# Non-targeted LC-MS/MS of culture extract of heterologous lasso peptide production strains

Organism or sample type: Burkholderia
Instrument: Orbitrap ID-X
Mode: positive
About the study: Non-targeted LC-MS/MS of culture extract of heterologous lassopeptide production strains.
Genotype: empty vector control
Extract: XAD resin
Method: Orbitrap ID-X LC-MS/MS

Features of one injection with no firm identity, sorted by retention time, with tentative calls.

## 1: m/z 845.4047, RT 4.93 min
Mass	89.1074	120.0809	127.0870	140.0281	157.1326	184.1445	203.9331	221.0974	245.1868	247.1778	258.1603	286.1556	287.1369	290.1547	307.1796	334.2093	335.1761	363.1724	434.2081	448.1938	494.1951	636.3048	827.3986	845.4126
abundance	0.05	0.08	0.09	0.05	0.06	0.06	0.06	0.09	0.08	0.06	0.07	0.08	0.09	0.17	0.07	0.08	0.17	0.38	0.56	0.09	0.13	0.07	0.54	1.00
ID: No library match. Formula: undetermined. By mass alone: 127.0870 C6H11N2O+, 120.0809 C8H10N+, 89.1074 C4H13N2+.

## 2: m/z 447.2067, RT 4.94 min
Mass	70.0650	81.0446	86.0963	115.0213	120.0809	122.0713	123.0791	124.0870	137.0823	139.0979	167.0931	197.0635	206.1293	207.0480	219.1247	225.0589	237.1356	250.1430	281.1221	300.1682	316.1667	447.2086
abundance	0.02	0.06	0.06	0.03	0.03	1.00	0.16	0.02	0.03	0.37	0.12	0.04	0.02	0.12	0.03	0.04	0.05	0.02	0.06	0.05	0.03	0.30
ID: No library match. Tentative formulas, best first: C22H31N4O4S+ (score 0.33, explains 92%). By mass alone: 167.0931 C7H11N4O+, 139.0979 C6H11N4+, 122.0713 C6H8N3+, 86.0963 C5H12N+, 81.0446 C4H5N2+.

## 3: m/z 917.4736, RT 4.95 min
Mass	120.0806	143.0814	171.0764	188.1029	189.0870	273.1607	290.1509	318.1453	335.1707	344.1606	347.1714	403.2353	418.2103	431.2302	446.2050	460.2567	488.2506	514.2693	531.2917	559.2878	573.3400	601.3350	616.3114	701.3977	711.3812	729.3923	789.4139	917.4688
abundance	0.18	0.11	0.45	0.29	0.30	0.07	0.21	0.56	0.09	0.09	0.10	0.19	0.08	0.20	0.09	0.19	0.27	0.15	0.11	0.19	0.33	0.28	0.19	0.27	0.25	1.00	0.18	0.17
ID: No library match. Formula: undetermined. By mass alone: 171.0764 C7H11N2O3+, 143.0814 C6H11N2O2+, 120.0806 C8H10N+. Commonly read as 120.0806 (phenylalanine immonium), though other structures fit.

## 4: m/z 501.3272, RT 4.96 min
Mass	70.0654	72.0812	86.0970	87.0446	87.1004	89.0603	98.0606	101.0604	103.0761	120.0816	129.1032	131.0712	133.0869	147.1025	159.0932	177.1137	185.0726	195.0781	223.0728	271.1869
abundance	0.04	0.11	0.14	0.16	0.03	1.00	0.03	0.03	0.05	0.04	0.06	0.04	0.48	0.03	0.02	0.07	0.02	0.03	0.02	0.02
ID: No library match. Formula: undetermined. By mass alone: 89.0603 C4H9O2+, 87.0446 C4H7O2+, 86.0970 C5H12N+, 72.0812 C4H10N+. Commonly read as 89.0603 (polyethylene glycol unit), though other structures fit.

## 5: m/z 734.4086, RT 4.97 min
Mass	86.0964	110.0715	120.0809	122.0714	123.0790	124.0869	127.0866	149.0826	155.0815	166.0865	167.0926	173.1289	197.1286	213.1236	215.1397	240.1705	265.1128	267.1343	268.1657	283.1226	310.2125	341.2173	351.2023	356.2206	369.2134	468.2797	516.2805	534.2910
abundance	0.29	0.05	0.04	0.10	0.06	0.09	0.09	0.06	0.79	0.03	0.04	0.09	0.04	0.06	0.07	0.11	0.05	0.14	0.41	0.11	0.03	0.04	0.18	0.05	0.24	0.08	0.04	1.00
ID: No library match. Tentative formulas, best first: C34H60N3O14+ (score 0.11, explains 94%). By mass alone: 173.1289 C8H17N2O2+, 155.0815 C7H11N2O2+, 149.0826 C7H9N4+, 127.0866 C6H11N2O+, 124.0869 C6H10N3+, 122.0714 C6H8N3+, 110.0715 C5H8N3+, 86.0964 C5H12N+. Commonly read as 86.0964 (leucine or isoleucine immonium), though other structures fit.

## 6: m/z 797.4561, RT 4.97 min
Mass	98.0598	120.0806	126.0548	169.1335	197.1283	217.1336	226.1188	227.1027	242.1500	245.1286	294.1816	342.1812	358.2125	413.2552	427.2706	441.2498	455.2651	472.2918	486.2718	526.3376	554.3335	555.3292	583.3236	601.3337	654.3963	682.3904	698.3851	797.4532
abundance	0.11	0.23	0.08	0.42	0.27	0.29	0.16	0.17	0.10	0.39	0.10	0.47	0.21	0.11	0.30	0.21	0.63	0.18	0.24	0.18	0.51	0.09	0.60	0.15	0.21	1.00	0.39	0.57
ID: C40H61N8O9+; most likely C40H60N8O9 as [M+H]+. No structure assigned.
Ranked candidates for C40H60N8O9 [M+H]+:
  CC(C)CC(NC(=O)C(Cc1ccccc1)NC(=O)C1CCCN1C(=O)C1CCCN1C(=O)C(N)C(C)C)C(=O)NC(CCC(N)=O)C(=O)N1CCCC1C(=O)O 0.12
  not listed 0.88
Peaks:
  98.0598 C5H8NO+
  120.0806 C8H10N+
  126.0548 C6H8NO2+
  169.1335 C9H17N2O+
  197.1283 C10H17N2O2+
  217.1336 C13H17N2O+
  226.1188 C10H16N3O3+
  227.1027 C10H15N2O4+
  242.1500 C11H20N3O3+
  245.1286 C14H17N2O2+
  294.1816 C15H24N3O3+
  342.1812 C19H24N3O3+
  358.2125 C20H28N3O3+
  583.3236 C30H43N6O6+
  601.3337 C30H45N6O7+ loss of C10H16N2O2
  654.3963 C34H52N7O6+ loss of C6H9NO3
  682.3904 C35H52N7O7+ loss of C5H9NO2
  698.3851 C35H52N7O8+ loss of C5H9NO
  797.4532 precursor

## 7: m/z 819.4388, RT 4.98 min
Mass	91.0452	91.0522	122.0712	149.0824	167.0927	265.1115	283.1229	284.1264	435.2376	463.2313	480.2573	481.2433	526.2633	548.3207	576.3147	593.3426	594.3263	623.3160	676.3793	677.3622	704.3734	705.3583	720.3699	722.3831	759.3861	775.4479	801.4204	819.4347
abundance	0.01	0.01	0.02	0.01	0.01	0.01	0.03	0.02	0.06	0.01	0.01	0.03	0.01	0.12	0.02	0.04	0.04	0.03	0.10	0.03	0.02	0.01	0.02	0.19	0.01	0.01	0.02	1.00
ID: C40H60N8NaO9+; most likely C40H60N8O9 as [M+Na]+. No structure assigned. This ion alone may not settle the call.
Peaks:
  122.0712 C6H8N3+
  149.0824 C7H9N4+
  167.0927 C7H11N4O+
  265.1115 C6H18N4NaO6+
  676.3793 C34H51N7NaO6+ loss of C6H9NO3
  704.3734 C35H51N7NaO7+ loss of C5H9NO2
  705.3583 C35H50N6NaO8+ loss of C5H10N2O
  722.3831 C35H53N7NaO8+ loss of C5H7NO
  775.4479 C39H60N8NaO7+ loss of CO2
  819.4347 precursor

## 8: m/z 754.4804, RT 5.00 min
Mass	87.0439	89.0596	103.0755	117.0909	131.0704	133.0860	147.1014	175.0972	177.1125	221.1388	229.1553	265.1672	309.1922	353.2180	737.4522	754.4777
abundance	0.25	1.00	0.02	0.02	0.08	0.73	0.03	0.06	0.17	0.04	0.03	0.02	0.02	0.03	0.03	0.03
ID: [M+NH4]+ of C33H68O17; a weak lead is OCCCOCCOCCOCCOCCOCCOCCOCCOCCOCCOCCOCCOCCOCCOCCOCCO or something close to it.
Ranked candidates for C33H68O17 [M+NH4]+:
  COCCOCCOCCOCCOCCOCCOCCOCCOCCOCCOCCOCCOCCOCCOCCOCCO 0.30
  OCCCOCCOCCOCCOCCOCCOCCOCCOCCOCCOCCOCCOCCOCCOCCOCCO 0.04
  not listed 0.66
Peaks:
  87.0439 C4H7O2+
  89.0596 C4H9O2+
  131.0704 C6H11O3+
  175.0972 C8H15O4+
  177.1125 C8H17O4+
  221.1388 C10H21O5+
  754.4777 precursor
